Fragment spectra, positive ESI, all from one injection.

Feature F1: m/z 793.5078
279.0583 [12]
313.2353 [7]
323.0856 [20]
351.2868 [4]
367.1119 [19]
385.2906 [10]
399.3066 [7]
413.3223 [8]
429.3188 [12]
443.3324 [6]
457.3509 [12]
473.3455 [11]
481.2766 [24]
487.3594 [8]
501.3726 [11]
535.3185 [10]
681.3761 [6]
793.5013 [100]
Tentative composition C42H74NaO12+. A better scan would help confirm this. RT = 686 s

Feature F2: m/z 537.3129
71.0851 [6] = C5H11+
327.0770 [30] = C18H16O4P+
397.1550 [75] = C23H26O4P+
398.1584 [7]
467.2330 [100] = C28H36O4P+
468.2364 [10]
537.3109 [50] = C33H46O4P+ precursor
Tentative composition C33H46O4P+. Class: Organic phosphoric acids and derivatives. RT = 700 s.
Possible structures for C33H45O4P [M+H]+ (probability): tris[4-(2-methylbutan-2-yl)phenyl] phosphate, CCC(C)(C)c1ccc(OP(=O)(Oc2ccc(C(C)(C)CC)cc2)Oc2ccc(C(C)(C)CC)cc2)cc1, p=0.36; tris[2-(2-methylbutan-2-yl)phenyl] phosphate, CCC(C)(C)c1ccccc1OP(=O)(Oc1ccccc1C(C)(C)CC)Oc1ccccc1C(C)(C)CC, p=0.10; tris(2-pentylphenyl) phosphate, CCCCCc1ccccc1OP(=O)(Oc1ccccc1CCCCC)Oc1ccccc1CCCCC, p=0.04; tris(4-pentylphenyl) phosphate, CCCCCc1ccc(OP(=O)(Oc2ccc(CCCCC)cc2)Oc2ccc(CCCCC)cc2)cc1, p=0.04; not listed, p=0.46

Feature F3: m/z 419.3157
53.0394 [6]
57.0701 [18] = C4H9+
59.0695 [6]
71.0851 [61] = C5H11+
85.1007 [46] = C6H13+
129.9469 [7]
145.9001 [6]
149.0227 [100] = C8H5O3+
152.0240 [7]
217.2105 [7]
255.9187 [7]
257.1096 [7]
268.9261 [9]
273.3104 [7]
280.9920 [10]
302.3309 [8]
375.2532 [7]
Ion C26H43O4+, likely [M+H]+ of C26H42O4; structure open. A better scan would help confirm this. RT = 688 s.
Possible structures for C26H42O4 [M+H]+ (probability): Maxacalcitol, C=C1C(=CC=C2CCCC3(C)C2CCC3C(C)OCCC(C)(C)O)CC(O)CC1O, p=0.30; Diisononyl phthalate, CC(C)CCCCCCOC(=O)c1ccccc1C(=O)OCCCCCCC(C)C, p=0.16; Bis(3,5,5-trimethylhexyl) phthalate, CC(CCOC(=O)c1ccccc1C(=O)OCCC(C)CC(C)(C)C)CC(C)(C)C, p=0.05; Dinonyl phthalate, CCCCCCCCCOC(=O)c1ccccc1C(=O)OCCCCCCCCC, p=0.05; 2-O-pentadecyl 1-O-propyl benzene-1,2-dicarboxylate, CCCCCCCCCCCCCCCOC(=O)c1ccccc1C(=O)OCCC, p=0.05; not listed, p=0.39

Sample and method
Source given for the study: environmental samples
Mass spectrometer: LTQ Orbitrap Elite
Material: seawater or river water
Setting: surf zone
Method: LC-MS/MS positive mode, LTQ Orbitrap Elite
Extract: PPL solid-phase extraction
Latitude and longitude as deposited: 32.87 N, 117.26 W
Study: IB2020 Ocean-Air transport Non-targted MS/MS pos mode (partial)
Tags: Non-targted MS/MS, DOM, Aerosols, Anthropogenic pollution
